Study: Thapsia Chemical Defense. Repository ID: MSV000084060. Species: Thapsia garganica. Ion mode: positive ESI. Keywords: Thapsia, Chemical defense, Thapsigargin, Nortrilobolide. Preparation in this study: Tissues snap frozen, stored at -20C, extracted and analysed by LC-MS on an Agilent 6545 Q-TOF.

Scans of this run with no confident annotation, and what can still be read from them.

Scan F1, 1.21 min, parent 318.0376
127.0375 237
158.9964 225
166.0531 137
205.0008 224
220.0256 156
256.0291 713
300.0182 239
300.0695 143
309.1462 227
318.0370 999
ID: Ion formula C13H13KNO6+; adduct and structure open. This ion alone may not settle the call.

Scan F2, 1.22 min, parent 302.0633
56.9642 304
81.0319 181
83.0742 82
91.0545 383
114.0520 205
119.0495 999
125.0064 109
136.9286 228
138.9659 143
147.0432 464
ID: Likely formula C13H13NO6 ([M+Na]+, ion C13H13NNaO6+). Likely class: Carboxylic acids and derivatives. A better scan would help confirm this.
Possible structures for C13H13NO6 [M+Na]+ (probability): N-Coumaroyl-aspartic acid, O=C(O)CC(NC(=O)C=Cc1ccc(O)cc1)C(=O)O: 19% | O=C(O)CN(CC(=O)O)C(=O)C=Cc1ccc(O)cc1: 8% | O=C(O)CC(NC(=O)C=Cc1ccccc1O)C(=O)O (in silico): 4% | other: 69%
Peak formulas, by exact mass: 81.0319: C3H6NaO+ | 91.0545: C7H7+ | 119.0495: C8H7O+ | 147.0432: C9H7O2+

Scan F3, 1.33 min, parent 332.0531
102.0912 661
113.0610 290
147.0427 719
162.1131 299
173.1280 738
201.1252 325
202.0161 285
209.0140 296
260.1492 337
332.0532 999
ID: Ion formula probably C14H15KNO6+. This ion alone may not settle the call.

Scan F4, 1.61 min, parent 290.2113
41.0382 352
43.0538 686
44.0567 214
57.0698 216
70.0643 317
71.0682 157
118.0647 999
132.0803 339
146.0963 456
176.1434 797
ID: Ion formula probably C18H28NO2+.
Peak formulas, by exact mass: 41.0382: C3H5+ | 43.0538: C3H7+ | 57.0698: C4H9+ | 70.0643: C4H8N+ | 118.0647: C8H8N+ | 132.0803: C9H10N+ | 146.0963: C10H12N+ | 176.1434: C12H18N+

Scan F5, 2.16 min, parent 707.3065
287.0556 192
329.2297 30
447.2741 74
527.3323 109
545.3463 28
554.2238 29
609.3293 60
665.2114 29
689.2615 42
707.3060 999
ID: Losses from the precursor: H3PO4 to 609.3293.

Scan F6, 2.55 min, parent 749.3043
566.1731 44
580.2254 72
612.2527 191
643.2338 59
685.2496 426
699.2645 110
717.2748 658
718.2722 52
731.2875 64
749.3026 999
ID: Ion formula probably C38H45N4O12+. Likely class: Tetrapyrroles and derivatives.
Possible structures for C38H44N4O12 [M+H]+ (probability): COC(=O)CCC1=C(C)C2=NC1C=C1N=C(C=C3NC(=CC4=NC(=C2)C(=O)C4(C)CC(=O)OC)C(=O)C3(C)CC(=O)OC)C(C)(O)C1(O)CCC(=O)OC: 15% | COC(=O)CCc1c(C)c2cc3[nH]c(cc4nc(cc5nc(cc1[nH]2)C(O)(CCC(=O)OC)C5(C)O)C(=O)C4(C)CC(=O)OC)C(=O)C3(C)CC(=O)OC: 7% | other: 78%
Peak formulas, by exact mass: 566.1731: C28H28N3O10+ | 580.2254: C30H34N3O9+ | 612.2527: C31H38N3O10+ | 685.2496: C36H37N4O10+ (C2H8O2 lost) | 699.2645: C37H39N4O10+ (CH6O2 lost) | 717.2748: C37H41N4O11+ (CH4O lost) | 731.2875: C38H43N4O11+ (H2O lost) | 749.3026: precursor

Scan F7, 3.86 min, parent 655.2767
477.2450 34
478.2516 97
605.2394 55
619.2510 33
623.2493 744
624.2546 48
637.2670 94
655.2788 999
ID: Ion formula probably C36H39N4O8+.
Peak formulas, by exact mass: 605.2394: C35H33N4O6+ (CH6O2 lost) | 619.2510: C36H35N4O6+ (2 H2O lost) | 623.2493: C35H35N4O7+ (CH4O lost) | 637.2670: C36H37N4O7+ (H2O lost) | 655.2788: precursor

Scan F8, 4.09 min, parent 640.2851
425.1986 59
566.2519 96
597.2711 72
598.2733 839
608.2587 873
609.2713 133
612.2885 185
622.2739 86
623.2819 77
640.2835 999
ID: Ranked ion formulas (unconfirmed): C33H42N3O10+, score 0.16. Losses from the precursor: CO to 612.2885, CH4O to 608.2587, C2H2O to 598.2733.

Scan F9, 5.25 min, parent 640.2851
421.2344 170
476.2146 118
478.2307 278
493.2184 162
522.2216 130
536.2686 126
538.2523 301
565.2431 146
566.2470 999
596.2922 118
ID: Losses from the precursor: CO2 to 596.2922, C6H10O5 to 478.2307.

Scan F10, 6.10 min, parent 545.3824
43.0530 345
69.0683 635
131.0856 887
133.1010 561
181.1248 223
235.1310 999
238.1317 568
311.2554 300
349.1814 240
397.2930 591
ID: Ion formula probably C33H53O6+.
Peak formulas, by exact mass: 43.0530: C3H7+ | 131.0856: C10H11+ | 133.1010: C10H13+ | 235.1310: C14H19O3+ | 311.2554: C19H35O3+ | 397.2930: C23H41O5+

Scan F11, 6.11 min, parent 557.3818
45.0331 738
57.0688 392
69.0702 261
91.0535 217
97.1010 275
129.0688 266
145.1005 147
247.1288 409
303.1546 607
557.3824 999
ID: Ranked ion formulas (unconfirmed): C32H54NaO6+, score 0.14. Fragments with one fitting formula: 145.1005 C11H13+, 97.1010 C7H13+, 91.0535 C7H7+, 69.0702 C5H9+, 57.0688 C4H9+, 45.0331 C2H5O+. Possible markers: 91.0535 (benzyl or tropylium).

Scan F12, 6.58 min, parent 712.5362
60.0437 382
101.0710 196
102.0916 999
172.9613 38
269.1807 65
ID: Fragments with one fitting formula: 102.0916 C5H12NO+, 101.0710 C4H9N2O+, 60.0437 C2H6NO+.

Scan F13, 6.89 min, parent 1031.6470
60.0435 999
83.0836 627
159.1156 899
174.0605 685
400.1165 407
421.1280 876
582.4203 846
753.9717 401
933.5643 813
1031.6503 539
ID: Fragments with one fitting formula: 60.0435 C2H6NO+.

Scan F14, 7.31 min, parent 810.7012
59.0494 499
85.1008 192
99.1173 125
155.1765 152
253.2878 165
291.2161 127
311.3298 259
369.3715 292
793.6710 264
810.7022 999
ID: Losses from the precursor: NH3 to 793.6710. Fragments with one fitting formula: 99.1173 C7H15+, 85.1008 C6H13+, 59.0494 C3H7O+.

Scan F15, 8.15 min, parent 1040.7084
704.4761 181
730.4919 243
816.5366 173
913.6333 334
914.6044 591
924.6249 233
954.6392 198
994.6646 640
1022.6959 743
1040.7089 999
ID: Losses from the precursor: H2O to 1022.6959, C2H6O to 994.6646.
